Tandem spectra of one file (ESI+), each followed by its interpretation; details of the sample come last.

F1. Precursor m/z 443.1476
136.0632 ... 13 "C7H8N2O+•", 152.0635 ... 11,
156.0802 ... 8 "C11H10N+", 174.0393 ... 9,
199.0596 ... 10 "C8H8N4NaO+", 203.1129 ... 9,
210.0840 ... 11, 221.0419 ... 9 "C10H6N4NaO+",
233.0671 ... 100 "C13H10N2NaO+", 234.0727 ... 24,
235.0707 ... 14, 243.1450 ... 9,
248.9475 ... 11, 251.0746 ... 14,
267.1616 ... 9, 342.2651 ... 9,
364.0479 ... 9, 428.1472 ... 11
Interpretation: [2M+Na]+ of C13H10N2O; best candidate, uncertain: Pyocyanin, C[n+]1c2ccccc2nc2c([O-])cccc21. Another ion of the same compound would help confirm this. (p = 0.56). Eluted at 145 s.

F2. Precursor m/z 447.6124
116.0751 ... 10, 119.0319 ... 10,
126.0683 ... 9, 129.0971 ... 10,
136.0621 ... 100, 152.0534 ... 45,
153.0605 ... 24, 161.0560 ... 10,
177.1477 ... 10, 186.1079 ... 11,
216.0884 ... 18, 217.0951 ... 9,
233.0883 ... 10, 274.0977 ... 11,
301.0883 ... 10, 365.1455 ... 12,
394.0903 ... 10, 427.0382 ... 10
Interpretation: Formula: undetermined. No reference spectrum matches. Eluted at 150 s.

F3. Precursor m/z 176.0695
91.0545 ... 21 "C7H7+ (C3H3NO2 lost)", 97.9884 ... 7,
102.0475 ... 9, 103.0547 ... 32 "C8H7+ (C2H3NO2 lost)",
104.0654 ... 7, 114.0261 ... 10,
130.0648 ... 100 "C9H8N+ (CH2O2 lost)", 130.9577 ... 8,
131.0597 ... 10, 131.8783 ... 8,
132.0862 ... 12, 152.0856 ... 5,
156.9780 ... 9, 162.0364 ... 10
Interpretation: Likely formula C10H9NO2 ([M+H]+, ion C10H10NO2+). (p = 0.80). Eluted at 194 s.

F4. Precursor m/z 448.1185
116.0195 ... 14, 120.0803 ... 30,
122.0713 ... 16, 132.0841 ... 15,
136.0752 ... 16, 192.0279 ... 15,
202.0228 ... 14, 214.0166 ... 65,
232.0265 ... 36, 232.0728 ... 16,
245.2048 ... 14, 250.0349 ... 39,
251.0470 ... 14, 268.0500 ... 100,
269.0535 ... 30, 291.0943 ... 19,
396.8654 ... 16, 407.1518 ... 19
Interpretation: Low-mass fragments fit 120.0803 C8H10N+. Commonly read as 120.0803 (phenylalanine immonium), though other structures fit. Candidate ion formulas, none certain: C20H22N3O7S+ 0.17. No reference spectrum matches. Eluted at 210 s.

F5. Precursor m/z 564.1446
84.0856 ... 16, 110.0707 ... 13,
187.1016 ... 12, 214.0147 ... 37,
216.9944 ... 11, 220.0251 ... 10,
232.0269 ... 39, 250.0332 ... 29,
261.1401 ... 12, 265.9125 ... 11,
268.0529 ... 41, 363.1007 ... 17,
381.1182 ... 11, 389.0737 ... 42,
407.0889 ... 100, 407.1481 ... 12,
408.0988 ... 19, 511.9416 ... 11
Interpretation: Low-mass fragments fit 110.0707 C5H8N3+. Formula: undetermined. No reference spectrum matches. Eluted at 211 s.

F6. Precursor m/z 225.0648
97.9945 ... 7, 117.0580 ... 6,
129.0451 ... 8 "C8H5N2+ (C5H4O2 lost)", 131.0216 ... 7,
140.0925 ... 8, 152.0501 ... 8 "C11H6N+ (C2H3NO2 lost)",
153.0491 ... 6, 153.0802 ... 6,
170.0590 ... 8 "C11H8NO+ (C2HNO lost)", 171.0585 ... 19,
172.0583 ... 6, 179.0591 ... 100 "C12H7N2+ (CH2O2 lost)",
180.0637 ... 20, 182.0786 ... 7,
197.0698 ... 13 "C12H9N2O+ (CO lost)", 207.0582 ... 17,
208.0610 ... 9, 225.0650 ... 10 "precursor"
Interpretation: [M+H]+ of C13H8N2O2; best candidate, uncertain: phenazine-1-carboxylic acid, O=C(O)c1cccc2nc3ccccc3nc12. Likely class: Diazanaphthalenes. (p = 0.62). Eluted at 220 s.
Chance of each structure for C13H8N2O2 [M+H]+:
phenazine-1-carboxylic acid, O=C(O)c1cccc2nc3ccccc3nc12 0.62
other 0.38

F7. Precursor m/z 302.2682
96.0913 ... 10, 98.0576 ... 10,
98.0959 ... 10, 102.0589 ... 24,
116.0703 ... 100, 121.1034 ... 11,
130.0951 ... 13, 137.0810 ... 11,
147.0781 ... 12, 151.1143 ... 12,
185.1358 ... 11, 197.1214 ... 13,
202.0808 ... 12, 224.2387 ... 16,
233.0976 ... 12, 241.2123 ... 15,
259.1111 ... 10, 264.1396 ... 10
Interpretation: Ion formula probably C17H36NO3+. Some main peaks are unassigned, so the spectrum may be mixed. Eluted at 341 s.

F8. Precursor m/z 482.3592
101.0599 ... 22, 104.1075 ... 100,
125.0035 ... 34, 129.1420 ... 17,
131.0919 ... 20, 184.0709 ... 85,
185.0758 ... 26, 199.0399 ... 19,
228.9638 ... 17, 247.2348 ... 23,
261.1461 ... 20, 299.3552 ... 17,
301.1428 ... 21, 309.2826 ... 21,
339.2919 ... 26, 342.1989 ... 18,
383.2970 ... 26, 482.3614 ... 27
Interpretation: Low-mass fragments fit 104.1075 C5H14NO+, 101.0599 C5H9O2+. Commonly read as 104.1075 (choline), though other structures fit. Formula: undetermined. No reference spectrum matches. Eluted at 386 s.

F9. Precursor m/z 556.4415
116.0430 ... 9, 131.0648 ... 10,
133.0853 ... 100 "C6H13O3+", 134.0870 ... 12,
171.0421 ... 8, 177.1086 ... 27,
203.1217 ... 8, 240.1543 ... 8,
275.1879 ... 8, 283.1805 ... 12,
284.3072 ... 9, 301.1356 ... 12,
320.2221 ... 9, 327.2000 ... 8 "C14H31O8+",
341.3065 ... 9, 364.2933 ... 9,
371.2296 ... 28 "C16H35O9+ (C12H27N lost)", 372.2522 ... 8
Interpretation: Likely formula C28H58O9 ([M+NH4]+, ion C28H62NO9+). Likely class: Organooxygen compounds. (p = 0.90). Eluted at 405 s.
Chance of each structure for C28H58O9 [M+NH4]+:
Octaethylene glycol monododecyl ether, CCCCCCCCCCCCOCCOCCOCCOCCOCCOCCOCCOCCO 0.50
other 0.50

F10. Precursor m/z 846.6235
73.9200 ... 9, 104.1079 ... 17 "C5H14NO+",
168.8634 ... 7, 184.0730 ... 100 "C5H15NO4P+",
185.0754 ... 13, 434.9378 ... 7,
444.2398 ... 8 "C25H34NO6+", 495.1986 ... 7,
546.3555 ... 58 "C28H53NO7P+", 546.4405 ... 9,
547.3685 ... 14, 548.3560 ... 10 "C24H55NO10P+",
563.3426 ... 7, 604.3101 ... 7,
659.5780 ... 7 "C39H79O7+ (C7H10NO3P lost)", 666.5237 ... 7 "C39H73NO5P+ (C7H16O5 lost)",
716.4016 ... 7, 725.5659 ... 7 "C39H82O9P+ (C7H7NO lost)"
Interpretation: Ion formula probably C46H89NO10P+. Likely class: Glycerophospholipids. (p = 0.79). Eluted at 419 s.

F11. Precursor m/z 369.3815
107.0821 ... 10, 113.1345 ... 9,
119.0864 ... 8 "C9H11+", 129.0271 ... 10,
162.0570 ... 9, 173.1310 ... 10,
184.0721 ... 8, 198.9707 ... 11,
214.1026 ... 9, 229.7621 ... 11,
252.2742 ... 9, 255.2221 ... 9,
278.2833 ... 9, 294.3115 ... 9,
310.2767 ... 9, 324.3240 ... 100 "C21H42NO+ (C2H7N lost)",
325.3283 ... 37, 326.3283 ... 10
Interpretation: Ion formula probably C23H49N2O+. A better scan would help confirm this. (p = 0.82). Eluted at 421 s.
Chance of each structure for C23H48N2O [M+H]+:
Stearamidopropyl dimethylamine, CCCCCCCCCCCCCCCCCC(=O)NCCCN(C)C 0.22
N-[3-(dimethylamino)propyl]-16-methylheptadecanamide, CC(C)CCCCCCCCCCCCCCC(=O)NCCCN(C)C 0.07
other 0.71

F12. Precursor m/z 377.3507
107.0552 ... 10, 125.0014 ... 10,
129.1037 ... 12, 149.1077 ... 100 "C9H13N2+",
150.1102 ... 9, 151.1204 ... 14,
163.1248 ... 18, 177.1317 ... 9,
192.9598 ... 13, 226.9443 ... 10,
249.2081 ... 13 "C16H27NO+•", 333.3332 ... 11,
348.2414 ... 10, 359.3393 ... 94 "C24H43N2+ (H2O lost)",
359.4079 ... 11, 360.3459 ... 20,
375.2418 ... 9, 377.3456 ... 10
Interpretation: Ion formula probably C24H45N2O+. A better scan would help confirm this. (p = 0.60). Eluted at 424 s.

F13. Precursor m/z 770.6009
124.9995 ... 10 "C2H6O4P+", 125.0928 ... 7,
131.0969 ... 7, 164.0062 ... 14,
183.9941 ... 8, 184.0732 ... 100 "C5H15NO4P+",
185.0769 ... 21, 233.1826 ... 8,
341.3079 ... 12 "C24H39N+•", 361.3045 ... 7,
388.3036 ... 7, 426.2217 ... 9,
578.5975 ... 6, 590.4750 ... 6,
609.4998 ... 9 "C37H70O4P+ (C7H15NO3 lost)", 627.5392 ... 8,
629.5463 ... 8 "C41H73O4+ (C3H12NO3P lost)", 710.6712 ... 6
Interpretation: A weak lead: PC O-36:3, C44H84NO7P, [M+H]+. (p = 0.57). Eluted at 431 s.

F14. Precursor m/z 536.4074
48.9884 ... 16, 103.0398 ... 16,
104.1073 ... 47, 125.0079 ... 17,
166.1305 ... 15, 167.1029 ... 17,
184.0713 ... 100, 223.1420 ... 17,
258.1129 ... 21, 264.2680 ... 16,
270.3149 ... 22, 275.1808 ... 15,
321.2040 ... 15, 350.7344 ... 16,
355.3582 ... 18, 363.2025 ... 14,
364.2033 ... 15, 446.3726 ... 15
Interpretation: Ion formula probably C28H59NO6P+. Eluted at 440 s.

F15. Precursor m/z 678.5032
123.1130 ... 18, 180.0778 ... 15 "C6H15NO3P+",
184.0783 ... 20, 185.0760 ... 16,
239.2384 ... 32, 300.2556 ... 16,
313.2745 ... 33 "C19H37O3+", 326.2670 ... 27 "C19H36NO3+",
346.2377 ... 15 "C21H32NO3+", 349.2226 ... 19,
349.2814 ... 18, 353.2750 ... 24,
385.1758 ... 15, 393.3014 ... 16,
403.2863 ... 15, 535.9456 ... 15,
537.4867 ... 100 "C34H65O4+ (C2H8NO4P lost)", 538.4921 ... 29
Interpretation: Ion formula C36H73NO8P+; adduct and structure open. Likely class: Glycerophospholipids. A better scan would help confirm this. (p = 0.96). Eluted at 461 s.

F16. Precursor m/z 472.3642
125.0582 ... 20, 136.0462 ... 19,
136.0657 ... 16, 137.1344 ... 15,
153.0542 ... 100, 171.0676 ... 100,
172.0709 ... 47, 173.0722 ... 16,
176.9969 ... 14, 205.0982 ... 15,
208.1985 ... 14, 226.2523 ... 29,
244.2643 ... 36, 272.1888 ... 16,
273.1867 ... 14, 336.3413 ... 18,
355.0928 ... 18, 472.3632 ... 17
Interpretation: Ion formula probably C26H50NO6+. A better scan would help confirm this. Some main peaks are unassigned, so the spectrum may be mixed. Eluted at 531 s.

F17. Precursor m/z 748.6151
136.1305 ... 5, 184.0724 ... 100 "C5H15NO4P+",
185.0757 ... 7, 186.0780 ... 5,
249.0731 ... 4, 265.2612 ... 5,
325.3322 ... 5, 361.2744 ... 5 "C23H37O3+",
605.5501 ... 27 "C39H73O4+ (C3H14NO3P lost)", 606.5569 ... 13 "C35H77NO4P+ (C7H10O3 lost)",
607.5613 ... 4, 608.5645 ... 5,
748.6174 ... 5 "precursor"
Interpretation: Likely formula C42H86NO7P ([M+H]+, ion C42H87NO7P+). Likely class: Glycerophospholipids. (p = 0.90). Eluted at 534 s.

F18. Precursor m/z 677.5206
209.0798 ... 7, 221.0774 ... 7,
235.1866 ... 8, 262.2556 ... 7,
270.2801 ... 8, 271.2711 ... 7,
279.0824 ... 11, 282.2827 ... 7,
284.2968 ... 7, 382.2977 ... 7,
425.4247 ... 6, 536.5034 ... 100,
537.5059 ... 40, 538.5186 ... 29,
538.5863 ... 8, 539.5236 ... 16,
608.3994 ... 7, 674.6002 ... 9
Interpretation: Neutral losses: C2H8NO4P to 536.5034. Formula: undetermined. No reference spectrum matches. Eluted at 556 s.

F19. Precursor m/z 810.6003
120.9683 ... 6 "C2H2O4P+", 124.9953 ... 6,
146.9815 ... 7, 146.9901 ... 11,
184.0744 ... 100 "C12H10NO+", 185.0754 ... 9,
208.0010 ... 16 "C5H7NO6P+", 482.5545 ... 6,
550.5334 ... 6 "C39H68N+", 552.3803 ... 5 "C31H55NO5P+",
625.5025 ... 5, 627.5334 ... 12 "C41H71O4+ (C5H14NO4P lost)",
628.5393 ... 9 "C37H75NO4P+ (C9H10O4 lost)", 751.5339 ... 7,
752.5336 ... 9, 808.5886 ... 16,
808.5967 ... 19, 810.5973 ... 10 "precursor"
Interpretation: Probably PC 38:4, C46H84NO8P, as [M+H]+. (p = 0.81). Eluted at 580 s.

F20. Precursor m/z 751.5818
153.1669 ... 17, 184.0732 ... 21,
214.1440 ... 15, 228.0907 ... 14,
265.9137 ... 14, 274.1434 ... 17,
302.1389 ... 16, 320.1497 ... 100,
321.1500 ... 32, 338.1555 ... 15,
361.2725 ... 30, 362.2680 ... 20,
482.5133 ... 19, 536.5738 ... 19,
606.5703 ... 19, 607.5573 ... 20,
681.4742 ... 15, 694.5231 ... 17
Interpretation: Candidate ion formulas, none certain: C43H79N2O8+ 0.11. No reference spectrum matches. Eluted at 618 s.

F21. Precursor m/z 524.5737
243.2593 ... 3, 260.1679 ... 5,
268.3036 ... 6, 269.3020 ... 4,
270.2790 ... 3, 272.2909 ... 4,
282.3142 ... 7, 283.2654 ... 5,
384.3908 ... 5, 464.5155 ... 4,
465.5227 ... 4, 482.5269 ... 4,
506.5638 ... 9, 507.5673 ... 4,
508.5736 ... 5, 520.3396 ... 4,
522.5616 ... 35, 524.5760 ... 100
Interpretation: Neutral losses: H2O to 506.5638, C3H6 to 482.5269. Candidate ion formulas, none certain: C35H74NO+ 0.52. Assuming C35H74NO+: main product ions: 506.5638 C35H72N+, 482.5269 C32H68NO+, 464.5155 C32H66N+, 282.3142 C19H40N+, 270.2790 C17H36NO+. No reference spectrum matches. Eluted at 629 s.

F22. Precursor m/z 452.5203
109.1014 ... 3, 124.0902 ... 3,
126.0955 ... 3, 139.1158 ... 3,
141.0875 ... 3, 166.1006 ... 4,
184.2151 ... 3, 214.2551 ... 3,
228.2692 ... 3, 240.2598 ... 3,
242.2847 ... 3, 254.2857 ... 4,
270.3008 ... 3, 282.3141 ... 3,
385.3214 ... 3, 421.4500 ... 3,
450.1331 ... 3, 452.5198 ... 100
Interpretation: Ion formula probably C31H66N+. A better scan would help confirm this. Eluted at 630 s.

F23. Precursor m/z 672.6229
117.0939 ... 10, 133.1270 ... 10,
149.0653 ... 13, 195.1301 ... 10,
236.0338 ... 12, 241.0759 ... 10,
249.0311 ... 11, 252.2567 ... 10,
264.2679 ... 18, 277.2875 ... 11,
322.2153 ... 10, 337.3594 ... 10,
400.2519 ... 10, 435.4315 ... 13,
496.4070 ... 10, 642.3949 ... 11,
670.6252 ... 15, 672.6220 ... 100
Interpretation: Ion formula probably C42H83NNaO3+. Another ion of the same compound would help confirm this. Eluted at 642 s.

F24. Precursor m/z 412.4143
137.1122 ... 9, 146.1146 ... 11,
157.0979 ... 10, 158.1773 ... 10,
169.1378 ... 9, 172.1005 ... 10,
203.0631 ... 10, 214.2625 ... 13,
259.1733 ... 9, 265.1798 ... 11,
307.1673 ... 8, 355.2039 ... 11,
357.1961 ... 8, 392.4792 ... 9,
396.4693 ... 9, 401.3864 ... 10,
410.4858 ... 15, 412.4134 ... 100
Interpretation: Ion formula probably C26H54NO2+. Eluted at 683 s.

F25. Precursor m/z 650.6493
102.9983 ... 12, 121.0639 ... 10 "C8H9O+",
229.2275 ... 10, 262.2481 ... 12,
264.2674 ... 100 "C18H34N+", 265.2778 ... 21,
266.2777 ... 13, 282.2794 ... 31 "C18H36NO+",
284.2961 ... 16 "C18H38NO+", 302.3022 ... 11,
366.9734 ... 11, 369.3649 ... 11,
466.5367 ... 22 "C32H68N+ (C10H16O3 lost)", 510.5653 ... 10,
633.6422 ... 10, 635.6597 ... 10,
647.6472 ... 11, 648.7299 ... 10
Interpretation: Likely formula C42H83NO3 ([M+H]+, ion C42H84NO3+). A better scan would help confirm this. (p = 0.77). Eluted at 685 s.

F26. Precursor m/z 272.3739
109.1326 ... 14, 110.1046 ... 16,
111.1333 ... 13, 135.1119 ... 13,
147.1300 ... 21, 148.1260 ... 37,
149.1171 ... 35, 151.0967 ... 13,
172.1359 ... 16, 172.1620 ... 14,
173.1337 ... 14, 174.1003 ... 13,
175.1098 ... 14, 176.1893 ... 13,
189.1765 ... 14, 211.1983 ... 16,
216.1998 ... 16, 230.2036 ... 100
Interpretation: Formula: undetermined. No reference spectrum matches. Eluted at 752 s.

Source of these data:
Source given for the study: Pseudomonas aeruginosa group
MS platform: maXis
Sample: health: cystic fibrosis; setting: pH 7.5; material: sputum culture in artificial CF medium
Dataset: WinCF pH Experiments
MassIVE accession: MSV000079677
